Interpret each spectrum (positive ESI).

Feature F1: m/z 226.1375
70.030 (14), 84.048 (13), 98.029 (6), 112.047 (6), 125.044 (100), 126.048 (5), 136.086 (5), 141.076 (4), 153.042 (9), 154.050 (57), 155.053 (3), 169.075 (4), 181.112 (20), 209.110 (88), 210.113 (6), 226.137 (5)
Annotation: Losses from the precursor: NH3 to 209.110. No confident formula. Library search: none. tR 0.3 min.

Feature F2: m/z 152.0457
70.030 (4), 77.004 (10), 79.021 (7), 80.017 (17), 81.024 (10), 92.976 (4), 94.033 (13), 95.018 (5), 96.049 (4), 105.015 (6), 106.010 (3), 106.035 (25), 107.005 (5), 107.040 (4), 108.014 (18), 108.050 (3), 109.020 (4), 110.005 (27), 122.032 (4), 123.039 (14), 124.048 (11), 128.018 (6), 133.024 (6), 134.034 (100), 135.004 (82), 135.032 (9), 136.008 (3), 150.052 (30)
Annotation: Ion formula probably C6H6N3O2+. This scan alone may not settle the call. Much of the strong signal is not assigned to this ion. tR 0.3 min.

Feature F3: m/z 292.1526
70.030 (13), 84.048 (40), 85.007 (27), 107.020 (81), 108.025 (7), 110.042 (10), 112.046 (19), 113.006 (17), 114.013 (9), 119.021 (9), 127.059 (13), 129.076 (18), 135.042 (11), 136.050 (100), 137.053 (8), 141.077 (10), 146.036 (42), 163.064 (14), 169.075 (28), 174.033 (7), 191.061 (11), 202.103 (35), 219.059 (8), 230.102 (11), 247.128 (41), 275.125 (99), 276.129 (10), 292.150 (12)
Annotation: Losses from the precursor: NH3 to 275.125. Low-mass fragments fit 141.077 C5H9N4O+. No confident formula. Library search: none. tR 0.4 min.

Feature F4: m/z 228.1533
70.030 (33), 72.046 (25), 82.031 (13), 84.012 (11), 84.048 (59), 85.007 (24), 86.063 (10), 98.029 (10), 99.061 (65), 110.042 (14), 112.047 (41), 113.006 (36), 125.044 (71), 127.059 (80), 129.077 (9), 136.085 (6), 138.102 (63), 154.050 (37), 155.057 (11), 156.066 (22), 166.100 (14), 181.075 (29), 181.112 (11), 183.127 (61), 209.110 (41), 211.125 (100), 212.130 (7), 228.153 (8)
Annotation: No confident formula. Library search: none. tR 0.4 min.

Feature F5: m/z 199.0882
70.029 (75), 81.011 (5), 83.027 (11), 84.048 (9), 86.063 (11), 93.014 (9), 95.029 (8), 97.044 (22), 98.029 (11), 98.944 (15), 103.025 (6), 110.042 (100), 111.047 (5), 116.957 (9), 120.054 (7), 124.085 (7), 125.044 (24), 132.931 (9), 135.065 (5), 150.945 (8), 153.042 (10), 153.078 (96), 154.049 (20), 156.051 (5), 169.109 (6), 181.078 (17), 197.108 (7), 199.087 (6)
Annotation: Losses from the precursor: H2O to 181.078. No confident formula. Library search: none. tR 0.4 min.

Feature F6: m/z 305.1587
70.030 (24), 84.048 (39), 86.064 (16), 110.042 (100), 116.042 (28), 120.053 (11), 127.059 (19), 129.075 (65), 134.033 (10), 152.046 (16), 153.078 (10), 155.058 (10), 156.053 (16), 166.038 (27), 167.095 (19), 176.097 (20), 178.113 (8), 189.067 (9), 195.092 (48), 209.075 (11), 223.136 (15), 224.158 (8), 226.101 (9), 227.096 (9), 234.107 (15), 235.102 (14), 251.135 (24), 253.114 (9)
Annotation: No confident formula. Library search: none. tR 0.6 min.

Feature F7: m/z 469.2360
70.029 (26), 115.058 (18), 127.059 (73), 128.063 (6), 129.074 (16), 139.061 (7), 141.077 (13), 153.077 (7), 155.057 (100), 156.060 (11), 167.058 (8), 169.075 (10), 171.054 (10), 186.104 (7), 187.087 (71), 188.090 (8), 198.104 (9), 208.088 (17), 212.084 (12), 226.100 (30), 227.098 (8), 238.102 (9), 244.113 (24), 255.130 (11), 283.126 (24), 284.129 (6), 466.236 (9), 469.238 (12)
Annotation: Low-mass fragments fit 153.077 C6H9N4O+, 141.077 C5H9N4O+, 139.061 C5H7N4O+. No confident formula. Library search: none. tR 0.6 min.

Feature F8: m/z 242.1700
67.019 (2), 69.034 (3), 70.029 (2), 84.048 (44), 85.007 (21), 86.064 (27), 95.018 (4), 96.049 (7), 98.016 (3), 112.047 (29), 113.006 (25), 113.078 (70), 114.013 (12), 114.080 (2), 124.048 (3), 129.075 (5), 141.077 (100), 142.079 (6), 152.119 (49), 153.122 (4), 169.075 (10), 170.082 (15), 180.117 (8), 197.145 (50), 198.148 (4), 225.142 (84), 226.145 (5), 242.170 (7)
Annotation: Losses from the precursor: NH3 to 225.142. No confident formula. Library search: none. tR 0.6 min.

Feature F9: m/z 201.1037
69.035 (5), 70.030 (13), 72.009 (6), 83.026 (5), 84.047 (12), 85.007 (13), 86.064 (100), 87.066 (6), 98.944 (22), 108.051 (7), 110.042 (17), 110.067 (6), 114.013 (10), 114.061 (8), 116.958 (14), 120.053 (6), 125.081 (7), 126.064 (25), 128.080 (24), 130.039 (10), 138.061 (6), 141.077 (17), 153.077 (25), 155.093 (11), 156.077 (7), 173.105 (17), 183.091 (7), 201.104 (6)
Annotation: No confident formula. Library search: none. tR 0.6 min.

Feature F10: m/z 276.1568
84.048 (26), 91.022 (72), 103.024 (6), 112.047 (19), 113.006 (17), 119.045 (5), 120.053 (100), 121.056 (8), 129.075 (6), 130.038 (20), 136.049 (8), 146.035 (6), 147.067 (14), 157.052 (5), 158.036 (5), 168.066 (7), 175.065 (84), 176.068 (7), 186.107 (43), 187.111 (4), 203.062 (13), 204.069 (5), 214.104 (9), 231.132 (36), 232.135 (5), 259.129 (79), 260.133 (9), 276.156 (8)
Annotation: Losses from the precursor: NH3 to 259.129. Low-mass fragments fit 147.067 C7H7N4+. No confident formula. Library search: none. tR 0.7 min.

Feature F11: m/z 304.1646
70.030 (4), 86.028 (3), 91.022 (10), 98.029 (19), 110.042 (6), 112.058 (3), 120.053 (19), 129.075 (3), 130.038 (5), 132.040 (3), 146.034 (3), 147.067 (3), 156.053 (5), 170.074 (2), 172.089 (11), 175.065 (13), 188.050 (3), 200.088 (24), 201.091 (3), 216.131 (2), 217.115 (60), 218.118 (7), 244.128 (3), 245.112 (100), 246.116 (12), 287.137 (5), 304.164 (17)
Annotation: Probably not a sample metabolite as such: magnesium adduct ion, MgC14H29O3Cl+. Confidence 0.91. tR 0.9 min.

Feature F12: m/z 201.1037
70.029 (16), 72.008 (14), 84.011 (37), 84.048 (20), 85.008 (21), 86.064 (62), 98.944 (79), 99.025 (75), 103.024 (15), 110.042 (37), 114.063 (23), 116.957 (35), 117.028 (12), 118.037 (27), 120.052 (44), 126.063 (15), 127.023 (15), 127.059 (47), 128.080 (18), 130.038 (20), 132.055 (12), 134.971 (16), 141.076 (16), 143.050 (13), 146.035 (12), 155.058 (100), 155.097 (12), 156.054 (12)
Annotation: Losses from the precursor: CH2O2 to 155.097. Low-mass fragments fit 70.029 C3H4NO+. No confident formula. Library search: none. tR 1.0 min.

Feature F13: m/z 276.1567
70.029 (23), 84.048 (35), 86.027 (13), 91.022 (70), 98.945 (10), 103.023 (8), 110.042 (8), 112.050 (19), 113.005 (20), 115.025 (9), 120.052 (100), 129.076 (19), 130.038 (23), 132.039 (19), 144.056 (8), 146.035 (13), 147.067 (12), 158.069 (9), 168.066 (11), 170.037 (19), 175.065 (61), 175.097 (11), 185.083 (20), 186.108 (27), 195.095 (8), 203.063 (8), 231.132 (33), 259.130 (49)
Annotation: Losses from the precursor: NH3 to 259.130. Low-mass fragments fit 168.066 C8H10NO3+, 112.050 C4H6N3O+. No confident formula. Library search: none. tR 1.1 min.

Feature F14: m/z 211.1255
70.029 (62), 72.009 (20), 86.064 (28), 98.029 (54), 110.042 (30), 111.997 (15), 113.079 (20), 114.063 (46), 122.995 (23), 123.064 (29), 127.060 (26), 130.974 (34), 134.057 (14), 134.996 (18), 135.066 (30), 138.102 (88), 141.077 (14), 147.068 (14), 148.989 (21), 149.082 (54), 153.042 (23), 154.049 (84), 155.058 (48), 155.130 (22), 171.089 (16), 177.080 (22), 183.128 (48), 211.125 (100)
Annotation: No confident formula. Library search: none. tR 1.1 min.

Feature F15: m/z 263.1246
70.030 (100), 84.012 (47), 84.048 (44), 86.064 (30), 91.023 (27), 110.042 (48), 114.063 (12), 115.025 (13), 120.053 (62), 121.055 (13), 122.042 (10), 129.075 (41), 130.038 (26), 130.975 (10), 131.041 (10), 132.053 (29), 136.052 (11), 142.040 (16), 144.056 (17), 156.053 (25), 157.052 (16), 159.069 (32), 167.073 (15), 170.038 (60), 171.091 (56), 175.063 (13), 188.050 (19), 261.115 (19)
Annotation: Low-mass fragments fit 144.056 C8H6N3+. No confident formula. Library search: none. tR 1.1 min.

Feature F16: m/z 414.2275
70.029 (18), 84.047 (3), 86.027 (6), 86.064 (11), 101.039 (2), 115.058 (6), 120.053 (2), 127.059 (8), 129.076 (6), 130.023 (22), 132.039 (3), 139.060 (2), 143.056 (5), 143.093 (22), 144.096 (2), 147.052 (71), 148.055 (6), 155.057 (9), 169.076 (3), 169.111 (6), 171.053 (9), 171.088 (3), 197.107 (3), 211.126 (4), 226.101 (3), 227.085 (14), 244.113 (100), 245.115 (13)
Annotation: Probably not a sample metabolite as such: magnesium adduct ion, MgC18H36N3O4S+. Confidence 0.63. tR 1.1 min.

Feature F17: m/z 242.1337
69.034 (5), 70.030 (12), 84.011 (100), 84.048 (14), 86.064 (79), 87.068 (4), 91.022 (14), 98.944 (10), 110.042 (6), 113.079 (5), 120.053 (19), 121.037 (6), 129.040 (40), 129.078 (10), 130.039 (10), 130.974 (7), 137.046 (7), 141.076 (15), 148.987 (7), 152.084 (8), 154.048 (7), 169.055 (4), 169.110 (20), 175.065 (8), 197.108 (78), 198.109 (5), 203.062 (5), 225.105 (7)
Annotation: Low-mass fragments fit 69.034 C4H5O+. No confident formula. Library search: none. tR 1.2 min.

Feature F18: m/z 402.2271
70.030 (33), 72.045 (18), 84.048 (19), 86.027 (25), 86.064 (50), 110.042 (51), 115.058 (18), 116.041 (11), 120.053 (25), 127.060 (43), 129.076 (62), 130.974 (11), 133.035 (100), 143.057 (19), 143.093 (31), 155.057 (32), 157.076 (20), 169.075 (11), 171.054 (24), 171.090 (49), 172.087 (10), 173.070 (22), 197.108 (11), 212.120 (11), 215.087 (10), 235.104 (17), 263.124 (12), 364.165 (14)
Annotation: Low-mass fragments fit 172.087 C10H10N3+, 157.076 C10H9N2+, 143.093 C5H11N4O+. No confident formula. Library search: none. tR 1.3 min.

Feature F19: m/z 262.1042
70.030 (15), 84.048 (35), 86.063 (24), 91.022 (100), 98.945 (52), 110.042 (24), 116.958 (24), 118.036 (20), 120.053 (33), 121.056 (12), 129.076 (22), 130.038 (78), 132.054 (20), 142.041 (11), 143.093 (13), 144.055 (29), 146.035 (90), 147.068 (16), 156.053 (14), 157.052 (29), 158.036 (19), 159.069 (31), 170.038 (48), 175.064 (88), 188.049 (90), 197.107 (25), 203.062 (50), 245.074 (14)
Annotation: Low-mass fragments fit 144.055 C8H6N3+. No confident formula. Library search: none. tR 1.3 min.

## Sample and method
Species named by the depositors: Skin microbe isolates
MS platform: impact HD
Sample metadata: extract: SPE HLB, 100% MeOH elution; medium: TSB; setting: human skin isolate; material: culture extract of skin isolate
Study: Human Skin Microbiome Isolates
Repository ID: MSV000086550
